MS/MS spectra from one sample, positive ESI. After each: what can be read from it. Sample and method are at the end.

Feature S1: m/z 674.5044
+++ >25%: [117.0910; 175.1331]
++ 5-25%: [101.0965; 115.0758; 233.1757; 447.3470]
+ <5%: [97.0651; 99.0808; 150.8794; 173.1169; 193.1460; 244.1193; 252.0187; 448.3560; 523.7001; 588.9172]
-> Small ions: 115.0758 C6H11O2+, 101.0965 C6H13O+. No formula scored well. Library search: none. Retention 573 s.

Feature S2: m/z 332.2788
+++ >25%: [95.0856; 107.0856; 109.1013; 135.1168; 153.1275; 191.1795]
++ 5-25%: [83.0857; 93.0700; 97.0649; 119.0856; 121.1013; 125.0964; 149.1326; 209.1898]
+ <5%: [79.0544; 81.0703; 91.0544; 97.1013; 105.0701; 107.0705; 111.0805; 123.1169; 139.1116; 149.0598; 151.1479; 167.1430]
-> Small ions: 125.0964 C8H13O+, 121.1013 C9H13+, 119.0856 C9H11+, 109.1013 C8H13+, 107.0856 C8H11+, 95.0856 C7H11+, 93.0700 C7H9+, 83.0857 C6H11+. No formula scored well. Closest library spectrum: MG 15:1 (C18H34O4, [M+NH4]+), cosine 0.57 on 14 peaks; too weak to name it. Retention 576 s.

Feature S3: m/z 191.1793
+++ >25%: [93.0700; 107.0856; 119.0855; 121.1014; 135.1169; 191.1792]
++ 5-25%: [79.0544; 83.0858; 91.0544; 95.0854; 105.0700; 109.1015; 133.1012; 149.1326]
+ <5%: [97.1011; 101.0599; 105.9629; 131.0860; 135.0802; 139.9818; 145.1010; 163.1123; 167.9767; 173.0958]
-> Small ions: 149.1326 C11H17+, 135.1169 C10H15+, 133.1012 C10H13+, 121.1014 C9H13+, 119.0855 C9H11+, 109.1015 C8H13+, 107.0856 C8H11+, 105.0700 C8H9+, 95.0854 C7H11+, 93.0700 C7H9+, 91.0544 C7H7+, 83.0858 C6H11+, 79.0544 C6H7+. No formula scored well. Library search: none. Retention 577 s.

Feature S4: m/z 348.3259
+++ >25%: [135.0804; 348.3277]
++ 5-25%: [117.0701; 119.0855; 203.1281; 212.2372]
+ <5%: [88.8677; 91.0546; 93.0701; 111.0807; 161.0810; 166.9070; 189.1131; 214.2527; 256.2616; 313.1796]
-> Small ions: 119.0855 C9H11+, 117.0701 C9H9+, 111.0807 C7H11O+, 93.0701 C7H9+, 91.0546 C7H7+. No formula scored well. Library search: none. Retention 579 s.

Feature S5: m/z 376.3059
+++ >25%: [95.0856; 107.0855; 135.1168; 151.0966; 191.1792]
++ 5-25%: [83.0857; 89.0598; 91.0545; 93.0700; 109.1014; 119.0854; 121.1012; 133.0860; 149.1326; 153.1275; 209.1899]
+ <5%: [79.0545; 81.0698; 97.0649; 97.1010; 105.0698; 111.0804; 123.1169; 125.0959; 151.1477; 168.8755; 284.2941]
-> Small ions: 149.1326 C11H17+, 135.1168 C10H15+, 121.1012 C9H13+, 119.0854 C9H11+, 109.1014 C8H13+, 107.0855 C8H11+, 95.0856 C7H11+, 93.0700 C7H9+, 91.0545 C7H7+, 89.0598 C4H9O2+, 83.0857 C6H11+. No formula scored well. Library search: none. Retention 581 s.

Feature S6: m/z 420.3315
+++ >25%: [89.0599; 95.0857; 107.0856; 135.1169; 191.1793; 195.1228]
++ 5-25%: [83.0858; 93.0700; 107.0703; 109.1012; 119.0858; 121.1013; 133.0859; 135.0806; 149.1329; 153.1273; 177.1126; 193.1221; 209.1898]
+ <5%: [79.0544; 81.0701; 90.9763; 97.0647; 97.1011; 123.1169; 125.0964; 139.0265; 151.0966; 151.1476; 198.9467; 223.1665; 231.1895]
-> Small ions: 149.1329 C11H17+, 135.1169 C10H15+, 121.1013 C9H13+, 119.0858 C9H11+, 109.1012 C8H13+, 107.0856 C8H11+, 107.0703 C4H11O3+, 95.0857 C7H11+, 93.0700 C7H9+, 89.0599 C4H9O2+, 83.0858 C6H11+. No formula scored well. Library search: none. Retention 581 s.

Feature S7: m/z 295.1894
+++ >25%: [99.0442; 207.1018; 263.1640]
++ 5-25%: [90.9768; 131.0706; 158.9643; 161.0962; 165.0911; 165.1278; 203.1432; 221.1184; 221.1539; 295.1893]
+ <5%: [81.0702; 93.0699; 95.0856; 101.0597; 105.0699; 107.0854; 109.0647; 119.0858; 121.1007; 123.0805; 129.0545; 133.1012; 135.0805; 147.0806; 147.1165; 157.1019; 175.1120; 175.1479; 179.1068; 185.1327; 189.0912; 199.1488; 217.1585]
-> Small ions: 165.1278 C11H17O+, 131.0706 C6H11O3+. No formula scored well. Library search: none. Retention 587 s.

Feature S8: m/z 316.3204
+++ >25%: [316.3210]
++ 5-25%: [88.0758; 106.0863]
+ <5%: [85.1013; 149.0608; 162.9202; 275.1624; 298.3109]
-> Small ions: 106.0863 C4H12NO2+, 88.0758 C4H10NO+, 85.1013 C6H13+. No formula scored well. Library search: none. Retention 587 s.

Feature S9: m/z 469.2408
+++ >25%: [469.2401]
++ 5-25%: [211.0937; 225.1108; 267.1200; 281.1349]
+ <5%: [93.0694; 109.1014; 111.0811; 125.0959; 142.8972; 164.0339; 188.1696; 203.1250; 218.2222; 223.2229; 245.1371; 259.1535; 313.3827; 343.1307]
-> Small ions: 111.0811 C7H11O+, 109.1014 C8H13+, 93.0694 C7H9+. No formula scored well. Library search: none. Retention 589 s.

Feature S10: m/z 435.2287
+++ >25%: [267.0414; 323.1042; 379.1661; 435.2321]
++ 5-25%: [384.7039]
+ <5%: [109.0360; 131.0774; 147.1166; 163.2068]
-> No formula scored well. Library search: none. Retention 589 s.

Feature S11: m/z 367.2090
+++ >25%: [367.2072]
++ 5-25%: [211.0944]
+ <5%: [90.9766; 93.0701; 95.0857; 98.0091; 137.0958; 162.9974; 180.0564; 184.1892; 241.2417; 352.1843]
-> Small ions: 95.0857 C7H11+, 93.0701 C7H9+. No formula scored well. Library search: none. Retention 590 s.

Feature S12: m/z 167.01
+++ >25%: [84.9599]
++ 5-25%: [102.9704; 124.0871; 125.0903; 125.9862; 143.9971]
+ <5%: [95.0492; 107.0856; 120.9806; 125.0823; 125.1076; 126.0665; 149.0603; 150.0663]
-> Probably not a sample metabolite as such: calcium adduct ion, CaC5H7N2O2+. Retention 591 s.

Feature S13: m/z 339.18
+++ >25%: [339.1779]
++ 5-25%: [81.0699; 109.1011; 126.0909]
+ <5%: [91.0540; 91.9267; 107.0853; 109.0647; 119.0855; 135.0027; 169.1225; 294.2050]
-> Small ions: 119.0855 C9H11+, 109.1011 C8H13+, 107.0853 C8H11+, 91.0540 C7H7+, 81.0699 C6H9+. No formula scored well. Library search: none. Retention 597 s.

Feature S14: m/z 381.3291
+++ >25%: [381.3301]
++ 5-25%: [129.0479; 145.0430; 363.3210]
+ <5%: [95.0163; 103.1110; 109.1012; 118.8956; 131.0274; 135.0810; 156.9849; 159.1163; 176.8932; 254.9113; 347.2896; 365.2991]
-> Small ions: 135.0810 C9H11O+, 109.1012 C8H13+. No formula scored well. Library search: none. Retention 601 s.

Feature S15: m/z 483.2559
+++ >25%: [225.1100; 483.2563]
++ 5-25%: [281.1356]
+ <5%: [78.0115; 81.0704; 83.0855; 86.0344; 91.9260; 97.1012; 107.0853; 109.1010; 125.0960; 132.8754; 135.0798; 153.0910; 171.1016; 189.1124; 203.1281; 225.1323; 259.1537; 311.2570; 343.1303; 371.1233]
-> Small ions: 97.1012 C7H13+. No formula scored well. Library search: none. Retention 602 s.

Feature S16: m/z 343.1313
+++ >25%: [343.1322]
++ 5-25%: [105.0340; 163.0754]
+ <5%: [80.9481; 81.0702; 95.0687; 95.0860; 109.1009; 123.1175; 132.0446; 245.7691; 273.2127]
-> Small ions: 123.1175 C9H15+, 109.1009 C8H13+, 95.0860 C7H11+, 81.0702 C6H9+. No formula scored well. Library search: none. Retention 604 s.

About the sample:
Source given for the study: environmental samples
Mass spectrometer: Q Exactive
Setting: coral reef
Extract: PPL solid phase extraction
Material: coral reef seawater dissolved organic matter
Title: Coral Reef DOM - HRAMP
